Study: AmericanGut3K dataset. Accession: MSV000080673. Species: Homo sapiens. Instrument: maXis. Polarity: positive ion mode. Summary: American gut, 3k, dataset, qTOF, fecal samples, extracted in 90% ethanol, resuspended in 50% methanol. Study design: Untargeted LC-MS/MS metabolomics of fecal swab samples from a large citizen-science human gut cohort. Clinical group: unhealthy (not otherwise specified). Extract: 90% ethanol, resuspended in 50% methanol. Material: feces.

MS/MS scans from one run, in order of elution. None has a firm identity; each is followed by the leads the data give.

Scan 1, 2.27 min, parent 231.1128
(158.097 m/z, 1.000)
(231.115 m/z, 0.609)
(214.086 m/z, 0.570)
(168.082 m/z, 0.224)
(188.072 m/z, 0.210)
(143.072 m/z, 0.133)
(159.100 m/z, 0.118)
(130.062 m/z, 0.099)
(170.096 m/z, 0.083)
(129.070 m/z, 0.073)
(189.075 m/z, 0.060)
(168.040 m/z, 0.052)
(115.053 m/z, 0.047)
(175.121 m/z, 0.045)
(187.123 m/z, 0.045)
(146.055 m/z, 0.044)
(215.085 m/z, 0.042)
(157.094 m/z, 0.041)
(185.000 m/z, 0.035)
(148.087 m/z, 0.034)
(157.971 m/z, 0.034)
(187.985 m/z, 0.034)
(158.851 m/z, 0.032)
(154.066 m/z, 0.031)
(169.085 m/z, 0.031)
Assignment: Mass differences fit NH3 to 214.086. Tentative formulas, best first: C13H15N2O2+, score 0.92. If right, neutral C13H14N2O2, [M+H]+. If C13H15N2O2+: fragments: 214.086 C13H12NO2+, 187.123 C12H15N2+, 170.096 C12H12N+, 158.097 C11H12N+, 129.070 C10H9+, 115.053 C9H7+. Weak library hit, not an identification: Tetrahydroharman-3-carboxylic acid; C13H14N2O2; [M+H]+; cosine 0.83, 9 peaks.

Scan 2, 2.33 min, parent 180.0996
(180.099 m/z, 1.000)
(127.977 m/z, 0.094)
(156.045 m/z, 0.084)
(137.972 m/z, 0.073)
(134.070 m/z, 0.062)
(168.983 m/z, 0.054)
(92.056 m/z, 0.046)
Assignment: Ion formula probably C8H15NNaO2+. This scan alone may not settle the call.

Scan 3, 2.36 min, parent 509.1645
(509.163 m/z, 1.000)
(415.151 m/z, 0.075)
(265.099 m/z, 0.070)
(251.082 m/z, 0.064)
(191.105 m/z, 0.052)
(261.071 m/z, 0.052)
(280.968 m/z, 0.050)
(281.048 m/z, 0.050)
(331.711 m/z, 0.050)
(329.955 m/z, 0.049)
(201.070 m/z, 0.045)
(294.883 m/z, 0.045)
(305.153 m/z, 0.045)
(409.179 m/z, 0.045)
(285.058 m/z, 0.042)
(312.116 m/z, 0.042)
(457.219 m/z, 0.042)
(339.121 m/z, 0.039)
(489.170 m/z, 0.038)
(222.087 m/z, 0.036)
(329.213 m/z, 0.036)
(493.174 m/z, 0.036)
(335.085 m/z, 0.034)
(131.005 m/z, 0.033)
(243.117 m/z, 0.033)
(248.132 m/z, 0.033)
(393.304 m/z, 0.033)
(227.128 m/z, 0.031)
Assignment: Ion formula probably C22H30NaO12+. This scan alone may not settle the call.

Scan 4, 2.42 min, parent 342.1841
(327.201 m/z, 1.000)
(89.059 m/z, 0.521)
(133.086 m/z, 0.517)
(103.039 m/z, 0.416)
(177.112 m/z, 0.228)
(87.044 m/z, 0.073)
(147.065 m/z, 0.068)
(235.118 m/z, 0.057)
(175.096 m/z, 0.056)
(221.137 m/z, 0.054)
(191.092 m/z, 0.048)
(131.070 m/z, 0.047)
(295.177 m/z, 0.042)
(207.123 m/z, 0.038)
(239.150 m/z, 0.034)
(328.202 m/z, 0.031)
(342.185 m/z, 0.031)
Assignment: Likely magnesium adduct ion: MgC18H28N3S+. Estimated probability 0.64.

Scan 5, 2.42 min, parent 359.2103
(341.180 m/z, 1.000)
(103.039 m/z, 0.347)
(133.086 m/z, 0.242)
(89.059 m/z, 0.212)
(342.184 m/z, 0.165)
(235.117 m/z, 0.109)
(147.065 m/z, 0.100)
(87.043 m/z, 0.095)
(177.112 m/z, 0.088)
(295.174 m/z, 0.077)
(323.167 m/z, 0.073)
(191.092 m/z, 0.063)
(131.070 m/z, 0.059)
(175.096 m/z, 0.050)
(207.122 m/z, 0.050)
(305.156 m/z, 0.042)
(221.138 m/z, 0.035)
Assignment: Likely magnesium adduct ion: MgC17H35O4S+. Estimated probability 0.81.

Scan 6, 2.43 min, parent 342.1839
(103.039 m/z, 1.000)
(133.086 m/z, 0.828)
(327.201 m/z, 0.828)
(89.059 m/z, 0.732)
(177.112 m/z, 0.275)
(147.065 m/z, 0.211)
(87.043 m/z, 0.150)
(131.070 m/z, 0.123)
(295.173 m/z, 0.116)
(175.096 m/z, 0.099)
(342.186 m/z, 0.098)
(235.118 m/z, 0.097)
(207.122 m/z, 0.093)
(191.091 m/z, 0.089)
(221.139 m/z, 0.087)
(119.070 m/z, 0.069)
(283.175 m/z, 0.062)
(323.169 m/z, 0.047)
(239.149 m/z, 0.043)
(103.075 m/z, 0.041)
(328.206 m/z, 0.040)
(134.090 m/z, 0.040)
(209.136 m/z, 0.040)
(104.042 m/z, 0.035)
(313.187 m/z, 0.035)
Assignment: Likely magnesium adduct ion: MgC18H28N3S+. Estimated probability 0.64.

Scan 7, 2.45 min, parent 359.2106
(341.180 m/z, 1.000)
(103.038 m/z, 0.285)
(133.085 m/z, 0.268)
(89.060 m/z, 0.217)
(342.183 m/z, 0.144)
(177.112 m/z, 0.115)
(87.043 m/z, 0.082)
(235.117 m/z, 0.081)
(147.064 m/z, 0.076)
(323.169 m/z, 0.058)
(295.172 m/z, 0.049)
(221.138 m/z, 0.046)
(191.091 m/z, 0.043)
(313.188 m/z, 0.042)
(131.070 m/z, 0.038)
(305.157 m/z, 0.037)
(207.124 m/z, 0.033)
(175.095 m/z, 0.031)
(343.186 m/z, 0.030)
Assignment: Likely magnesium adduct ion: MgC17H35O4S+. Estimated probability 0.81.

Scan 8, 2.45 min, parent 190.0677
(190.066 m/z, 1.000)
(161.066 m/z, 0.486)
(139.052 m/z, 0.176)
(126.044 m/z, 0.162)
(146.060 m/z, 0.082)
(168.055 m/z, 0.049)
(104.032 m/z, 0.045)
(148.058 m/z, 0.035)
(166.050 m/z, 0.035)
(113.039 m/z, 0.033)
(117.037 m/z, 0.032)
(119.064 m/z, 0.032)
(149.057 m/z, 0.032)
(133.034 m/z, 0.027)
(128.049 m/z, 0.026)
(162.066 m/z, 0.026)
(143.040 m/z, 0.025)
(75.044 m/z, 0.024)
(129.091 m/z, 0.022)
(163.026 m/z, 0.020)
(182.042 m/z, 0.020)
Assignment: Small ions: 128.049 C9H6N+, 113.039 C9H5+. Formula: undetermined. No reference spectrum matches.

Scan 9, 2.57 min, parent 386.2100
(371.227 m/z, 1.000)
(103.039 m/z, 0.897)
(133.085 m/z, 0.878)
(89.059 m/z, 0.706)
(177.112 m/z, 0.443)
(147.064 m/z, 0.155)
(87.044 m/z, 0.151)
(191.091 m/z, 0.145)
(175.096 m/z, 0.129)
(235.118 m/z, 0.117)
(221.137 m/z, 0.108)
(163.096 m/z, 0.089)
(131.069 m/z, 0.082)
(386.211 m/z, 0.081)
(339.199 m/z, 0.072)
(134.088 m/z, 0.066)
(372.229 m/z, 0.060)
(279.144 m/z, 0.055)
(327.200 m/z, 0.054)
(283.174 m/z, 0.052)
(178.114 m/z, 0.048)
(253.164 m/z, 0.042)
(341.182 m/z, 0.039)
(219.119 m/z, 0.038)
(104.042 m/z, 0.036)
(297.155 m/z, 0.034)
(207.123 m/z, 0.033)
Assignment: Likely magnesium adduct ion: MgC13H34N2O9+. Estimated probability 0.74.

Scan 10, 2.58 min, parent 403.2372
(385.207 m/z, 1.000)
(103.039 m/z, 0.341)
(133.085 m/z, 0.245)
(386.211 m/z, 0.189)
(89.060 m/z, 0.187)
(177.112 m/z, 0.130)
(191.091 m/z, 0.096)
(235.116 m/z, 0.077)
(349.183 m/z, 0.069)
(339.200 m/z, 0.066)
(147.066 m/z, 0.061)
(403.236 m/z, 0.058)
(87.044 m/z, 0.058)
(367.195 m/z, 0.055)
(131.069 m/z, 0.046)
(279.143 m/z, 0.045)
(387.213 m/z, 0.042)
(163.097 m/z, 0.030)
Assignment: Likely magnesium adduct ion: MgC14H36N4O6Na+. Estimated probability 0.73.

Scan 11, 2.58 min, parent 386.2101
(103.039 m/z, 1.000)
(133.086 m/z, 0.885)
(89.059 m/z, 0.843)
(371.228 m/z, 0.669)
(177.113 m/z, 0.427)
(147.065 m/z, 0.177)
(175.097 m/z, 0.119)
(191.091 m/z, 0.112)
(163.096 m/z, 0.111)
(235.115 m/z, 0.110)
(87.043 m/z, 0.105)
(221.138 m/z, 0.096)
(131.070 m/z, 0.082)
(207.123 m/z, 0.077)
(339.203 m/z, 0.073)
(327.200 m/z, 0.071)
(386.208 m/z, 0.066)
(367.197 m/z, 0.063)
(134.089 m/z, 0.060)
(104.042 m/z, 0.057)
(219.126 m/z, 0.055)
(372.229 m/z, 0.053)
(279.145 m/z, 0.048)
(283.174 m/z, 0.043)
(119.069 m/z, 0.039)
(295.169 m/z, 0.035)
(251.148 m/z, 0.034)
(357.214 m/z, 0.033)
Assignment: Likely magnesium adduct ion: MgC13H34N2O9+. Estimated probability 0.74.

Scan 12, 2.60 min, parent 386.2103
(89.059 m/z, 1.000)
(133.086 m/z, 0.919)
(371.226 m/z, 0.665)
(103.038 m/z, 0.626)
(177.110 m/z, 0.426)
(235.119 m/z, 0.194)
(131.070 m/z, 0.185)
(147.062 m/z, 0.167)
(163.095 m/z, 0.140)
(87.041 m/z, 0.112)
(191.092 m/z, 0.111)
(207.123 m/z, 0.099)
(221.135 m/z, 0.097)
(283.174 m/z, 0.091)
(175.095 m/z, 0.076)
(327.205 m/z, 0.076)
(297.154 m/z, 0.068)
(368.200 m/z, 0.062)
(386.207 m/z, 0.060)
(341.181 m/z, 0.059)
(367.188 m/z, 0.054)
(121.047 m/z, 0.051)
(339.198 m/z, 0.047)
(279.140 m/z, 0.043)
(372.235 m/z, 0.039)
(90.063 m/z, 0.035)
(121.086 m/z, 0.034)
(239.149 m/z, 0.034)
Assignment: Likely magnesium adduct ion: MgC13H34N2O9+. Estimated probability 0.74.

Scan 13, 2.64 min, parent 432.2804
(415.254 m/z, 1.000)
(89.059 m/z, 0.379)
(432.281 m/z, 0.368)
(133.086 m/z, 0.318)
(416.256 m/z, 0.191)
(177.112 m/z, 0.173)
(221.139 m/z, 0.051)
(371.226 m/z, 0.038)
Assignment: [M+NH4]+ of C18H38O10, probably Nonaethylene glycol, OCCOCCOCCOCCOCCOCCOCCOCCOCCO. Estimated probability 0.87.
Peaks: 432.281 = C18H42NO10+ (precursor) | 415.254 = C18H39O10+ loss of NH3 | 221.139 = C10H21O5+ (piece *CCOCCOCCOCCOCCO) | 89.059 = C4H9O2+ (piece *CCOCCO)
Structure candidates for C18H38O10 [M+NH4]+, most likely first: Nonaethylene glycol, OCCOCCOCCOCCOCCOCCOCCOCCOCCO: 0.87 | something else: 0.13

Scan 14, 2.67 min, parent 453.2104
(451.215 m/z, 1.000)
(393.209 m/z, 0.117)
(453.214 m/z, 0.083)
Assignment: Composition C18H38KO10+; not identified further. Another ion of the same compound would help confirm this. Much of the strong signal is not assigned to this ion.

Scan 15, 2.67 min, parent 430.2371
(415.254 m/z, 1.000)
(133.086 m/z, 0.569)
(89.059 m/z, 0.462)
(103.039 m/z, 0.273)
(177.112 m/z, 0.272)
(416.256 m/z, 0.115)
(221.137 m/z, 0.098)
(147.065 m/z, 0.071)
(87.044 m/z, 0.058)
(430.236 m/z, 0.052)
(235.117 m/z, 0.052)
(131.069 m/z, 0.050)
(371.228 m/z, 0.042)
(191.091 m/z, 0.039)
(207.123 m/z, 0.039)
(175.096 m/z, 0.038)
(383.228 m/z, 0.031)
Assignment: Small ions: 103.039 C4H7O3+, 89.059 C4H9O2+, 87.044 C4H7O2+. Formula: undetermined. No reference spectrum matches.
